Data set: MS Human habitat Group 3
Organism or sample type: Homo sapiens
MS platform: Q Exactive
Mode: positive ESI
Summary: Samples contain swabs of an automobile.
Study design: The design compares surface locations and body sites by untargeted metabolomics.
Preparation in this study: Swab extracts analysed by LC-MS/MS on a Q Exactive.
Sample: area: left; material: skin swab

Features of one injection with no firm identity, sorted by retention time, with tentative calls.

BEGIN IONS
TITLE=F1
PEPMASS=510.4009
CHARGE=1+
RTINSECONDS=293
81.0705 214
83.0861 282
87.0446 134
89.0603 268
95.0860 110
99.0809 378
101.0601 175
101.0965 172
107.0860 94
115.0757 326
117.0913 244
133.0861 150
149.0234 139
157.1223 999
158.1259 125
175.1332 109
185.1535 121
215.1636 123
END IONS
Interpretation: Small ions: 157.1223 C9H17O2+, 117.0913 C6H13O2+, 115.0757 C6H11O2+, 107.0860 C8H11+, 101.0965 C6H13O+, 101.0601 C5H9O2+, 99.0809 C6H11O+, 95.0860 C7H11+, 89.0603 C4H9O2+, 87.0446 C4H7O2+, 83.0861 C6H11+, 81.0705 C6H9+. Tentative formulas, best first: C26H56NO8+ (92% of fragment height). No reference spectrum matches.

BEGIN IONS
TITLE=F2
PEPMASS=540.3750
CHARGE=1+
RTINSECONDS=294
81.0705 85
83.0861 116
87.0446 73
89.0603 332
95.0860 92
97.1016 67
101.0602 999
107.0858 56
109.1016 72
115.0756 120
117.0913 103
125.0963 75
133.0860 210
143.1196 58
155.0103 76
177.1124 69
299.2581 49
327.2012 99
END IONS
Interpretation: Best ion formula, uncertain: C26H54NO10+. The call may need more than this one scan.
Assigned peaks: 81.0705: C6H9+; 83.0861: C6H11+; 87.0446: C4H7O2+; 89.0603: C4H9O2+; 95.0860: C7H11+; 97.1016: C7H13+; 101.0602: C5H9O2+; 107.0858: C8H11+; 109.1016: C8H13+; 115.0756: C6H11O2+; 117.0913: C6H13O2+; 125.0963: C8H13O+; 299.2581: C18H35O3+; 327.2012: C14H31O8+

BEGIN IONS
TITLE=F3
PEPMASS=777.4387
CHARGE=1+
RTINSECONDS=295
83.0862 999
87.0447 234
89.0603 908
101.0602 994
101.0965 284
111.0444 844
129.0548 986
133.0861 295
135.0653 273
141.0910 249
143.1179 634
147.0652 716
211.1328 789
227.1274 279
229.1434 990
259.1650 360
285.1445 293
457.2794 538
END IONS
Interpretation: Small ions: 143.1179 C7H15N2O+, 141.0910 C8H13O2+, 129.0548 C6H9O3+, 111.0444 C6H7O2+, 101.0965 C6H13O+, 101.0602 C5H9O2+, 89.0603 C4H9O2+, 87.0447 C4H7O2+, 83.0862 C6H11+. No confident formula. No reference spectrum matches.

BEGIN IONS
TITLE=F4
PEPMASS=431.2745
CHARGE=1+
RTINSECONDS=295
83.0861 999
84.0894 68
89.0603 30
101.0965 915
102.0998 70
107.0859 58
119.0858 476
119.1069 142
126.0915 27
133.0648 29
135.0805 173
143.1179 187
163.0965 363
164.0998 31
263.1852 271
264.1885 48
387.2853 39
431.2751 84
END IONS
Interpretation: Small ions: 143.1179 C7H15N2O+, 135.0805 C9H11O+, 119.1069 C6H15O2+, 119.0858 C9H11+, 107.0859 C8H11+, 101.0965 C6H13O+, 83.0861 C6H11+. Tentative formulas, best first: C21H39N2O7+ (90% of fragment height). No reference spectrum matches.

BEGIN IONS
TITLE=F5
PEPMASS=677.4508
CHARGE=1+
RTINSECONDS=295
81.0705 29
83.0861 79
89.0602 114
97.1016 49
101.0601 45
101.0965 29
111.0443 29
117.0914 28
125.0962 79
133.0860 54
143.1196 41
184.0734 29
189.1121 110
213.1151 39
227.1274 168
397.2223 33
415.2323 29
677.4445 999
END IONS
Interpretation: Small ions: 125.0962 C8H13O+, 117.0914 C6H13O2+, 111.0443 C6H7O2+, 101.0965 C6H13O+, 101.0601 C5H9O2+, 97.1016 C7H13+, 89.0602 C4H9O2+, 83.0861 C6H11+, 81.0705 C6H9+. No confident formula. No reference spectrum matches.

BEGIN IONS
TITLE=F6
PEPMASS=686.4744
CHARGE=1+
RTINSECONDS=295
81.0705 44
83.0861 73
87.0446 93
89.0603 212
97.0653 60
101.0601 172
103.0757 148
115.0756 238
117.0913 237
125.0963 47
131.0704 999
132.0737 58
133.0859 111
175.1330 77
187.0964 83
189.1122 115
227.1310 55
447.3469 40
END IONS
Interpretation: Tentative formulas, best first: C37H69NO8P+ (96% of fragment height). If right, neutral C37H68NO8P, [M+H]+. Under C37H69NO8P+: main product ions: 447.3469 C28H47O4+, 189.1122 C9H17O4+, 187.0964 C9H15O4+, 175.1330 C9H19O3+, 131.0704 C6H11O3+, 125.0963 C8H13O+, 117.0913 C6H13O2+, 115.0756 C6H11O2+, 103.0757 C5H11O2+, 101.0601 C5H9O2+, 97.0653 C6H9O+, 87.0446 C4H7O2+, 83.0861 C6H11+, 81.0705 C6H9+. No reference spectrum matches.

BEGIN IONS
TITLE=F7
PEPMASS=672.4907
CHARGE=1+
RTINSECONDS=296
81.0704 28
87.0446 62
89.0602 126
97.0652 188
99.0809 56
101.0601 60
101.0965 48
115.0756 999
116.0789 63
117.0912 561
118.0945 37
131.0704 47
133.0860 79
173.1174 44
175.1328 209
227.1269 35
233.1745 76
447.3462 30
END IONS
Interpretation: C33H70NO12+; most likely C33H66O12 as [M+NH4]+. No structure assigned. This scan alone may not settle the call.
Assigned peaks: 87.0446: C4H7O2+; 89.0602: C4H9O2+; 97.0652: C6H9O+; 99.0809: C6H11O+; 101.0601: C5H9O2+; 101.0965: C6H13O+; 115.0756: C6H11O2+; 117.0912: C6H13O2+; 131.0704: C6H11O3+; 173.1174: C9H17O3+; 175.1328: C9H19O3+; 233.1745: C12H25O4+
Chance of each structure for C33H66O12 [M+NH4]+: CC(O)COC(C)COC(C)COC(C)COC(C)COC(C)COC(C)COC(C)COC(C)COC(C)COCC1CO1 (in silico), p=11%; something else, p=89%

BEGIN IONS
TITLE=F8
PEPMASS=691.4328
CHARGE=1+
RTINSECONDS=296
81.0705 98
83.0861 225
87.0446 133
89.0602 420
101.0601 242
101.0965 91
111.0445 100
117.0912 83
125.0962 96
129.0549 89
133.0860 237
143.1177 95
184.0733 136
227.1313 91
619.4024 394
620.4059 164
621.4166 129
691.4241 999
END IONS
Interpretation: Small ions: 129.0549 C6H9O3+, 125.0962 C8H13O+, 117.0912 C6H13O2+, 111.0445 C6H7O2+, 101.0965 C6H13O+, 101.0601 C5H9O2+, 89.0602 C4H9O2+, 87.0446 C4H7O2+, 83.0861 C6H11+, 81.0705 C6H9+. No confident formula. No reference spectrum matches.

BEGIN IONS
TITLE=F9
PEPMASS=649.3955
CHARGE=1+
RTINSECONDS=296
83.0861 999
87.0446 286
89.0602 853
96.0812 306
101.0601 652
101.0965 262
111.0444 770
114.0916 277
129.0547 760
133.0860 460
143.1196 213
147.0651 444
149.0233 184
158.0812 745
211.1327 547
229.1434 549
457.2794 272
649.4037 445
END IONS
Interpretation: Small ions: 158.0812 C7H12NO3+, 129.0547 C6H9O3+, 114.0916 C6H12NO+, 111.0444 C6H7O2+, 101.0965 C6H13O+, 101.0601 C5H9O2+, 96.0812 C6H10N+, 89.0602 C4H9O2+, 87.0446 C4H7O2+, 83.0861 C6H11+. No confident formula. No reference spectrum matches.

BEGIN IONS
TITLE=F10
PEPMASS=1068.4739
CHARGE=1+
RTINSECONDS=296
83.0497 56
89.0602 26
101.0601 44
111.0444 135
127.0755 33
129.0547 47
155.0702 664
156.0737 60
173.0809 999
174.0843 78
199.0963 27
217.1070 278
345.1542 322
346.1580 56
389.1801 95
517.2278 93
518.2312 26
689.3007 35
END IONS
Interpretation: Small ions: 155.0702 C8H11O3+, 111.0444 C6H7O2+, 83.0497 C5H7O+. No confident formula. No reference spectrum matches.

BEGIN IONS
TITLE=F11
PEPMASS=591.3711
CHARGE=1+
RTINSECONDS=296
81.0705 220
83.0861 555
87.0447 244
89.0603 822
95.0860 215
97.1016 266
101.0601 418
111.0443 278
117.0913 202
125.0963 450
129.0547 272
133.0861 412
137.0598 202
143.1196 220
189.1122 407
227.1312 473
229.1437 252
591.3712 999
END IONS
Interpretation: Small ions: 129.0547 C6H9O3+, 125.0963 C8H13O+, 117.0913 C6H13O2+, 111.0443 C6H7O2+, 101.0601 C5H9O2+, 97.1016 C7H13+, 95.0860 C7H11+, 89.0603 C4H9O2+, 87.0447 C4H7O2+, 83.0861 C6H11+, 81.0705 C6H9+. No confident formula. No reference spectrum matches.

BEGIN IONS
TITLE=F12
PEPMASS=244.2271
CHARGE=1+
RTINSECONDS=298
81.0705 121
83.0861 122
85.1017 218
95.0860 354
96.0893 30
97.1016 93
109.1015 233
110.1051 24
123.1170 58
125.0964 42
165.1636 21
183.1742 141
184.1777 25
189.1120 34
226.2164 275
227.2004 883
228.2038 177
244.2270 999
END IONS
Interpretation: [M+H]+ of C14H29NO2; a weak lead is N-lauroylethanolamine, CCCCCCCCCCCC(=O)NCCO or something close to it. Likely class: Organonitrogen compounds.
Assigned peaks: 81.0705: C6H9+; 83.0861: C6H11+; 85.1017: C6H13+; 95.0860: C7H11+; 97.1016: C7H13+; 109.1015: C8H13+; 123.1170: C9H15+; 125.0964: C8H13O+; 183.1742: C12H23O+ (loss of C2H7NO); 226.2164: C14H28NO+ (loss of H2O); 227.2004: C14H27O2+ (loss of NH3); 244.2270: C14H30NO2+ precursor
Chance of each structure for C14H29NO2 [M+H]+: N-lauroylethanolamine, CCCCCCCCCCCC(=O)NCCO, p=52%; N-(3-hydroxypropyl)undecanamide, CCCCCCCCCCC(=O)NCCCO, p=11%; 2-aminoethyl dodecanoate, CCCCCCCCCCCC(=O)OCCN, p=5%; something else, p=32%

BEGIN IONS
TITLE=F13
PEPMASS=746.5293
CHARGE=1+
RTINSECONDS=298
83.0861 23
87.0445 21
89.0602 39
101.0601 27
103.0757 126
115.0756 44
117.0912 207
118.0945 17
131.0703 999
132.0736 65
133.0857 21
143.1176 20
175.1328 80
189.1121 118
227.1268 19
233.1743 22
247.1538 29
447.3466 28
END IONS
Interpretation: Best ion formula, uncertain: C36H76NO14+. This scan alone may not settle the call.
Assigned peaks: 103.0757: C5H11O2+; 115.0756: C6H11O2+; 117.0912: C6H13O2+; 131.0703: C6H11O3+; 175.1328: C9H19O3+; 189.1121: C9H17O4+

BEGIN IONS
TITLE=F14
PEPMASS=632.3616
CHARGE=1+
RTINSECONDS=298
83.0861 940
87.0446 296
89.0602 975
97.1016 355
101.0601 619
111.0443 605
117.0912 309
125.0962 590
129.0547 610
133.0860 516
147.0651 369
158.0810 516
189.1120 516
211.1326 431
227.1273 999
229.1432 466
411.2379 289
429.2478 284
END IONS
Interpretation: Small ions: 129.0547 C6H9O3+, 125.0962 C8H13O+, 117.0912 C6H13O2+, 111.0443 C6H7O2+, 101.0601 C5H9O2+, 97.1016 C7H13+, 89.0602 C4H9O2+, 87.0446 C4H7O2+, 83.0861 C6H11+. No confident formula. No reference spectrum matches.

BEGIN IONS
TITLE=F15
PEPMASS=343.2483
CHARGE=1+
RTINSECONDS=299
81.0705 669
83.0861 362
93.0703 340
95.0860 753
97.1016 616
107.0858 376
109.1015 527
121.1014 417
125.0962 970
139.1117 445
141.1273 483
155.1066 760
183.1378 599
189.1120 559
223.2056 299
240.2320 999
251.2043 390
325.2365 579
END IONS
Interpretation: C19H35O5+; most likely C19H34O5 as [M+H]+. No structure assigned.
Assigned peaks: 81.0705: C6H9+; 83.0861: C6H11+; 93.0703: C7H9+; 95.0860: C7H11+; 97.1016: C7H13+; 107.0858: C8H11+; 109.1015: C8H13+; 121.1014: C9H13+; 125.0962: C8H13O+; 139.1117: C9H15O+; 141.1273: C9H17O+; 155.1066: C9H15O2+; 183.1378: C11H19O2+; 189.1120: C9H17O4+; 223.2056: C15H27O+
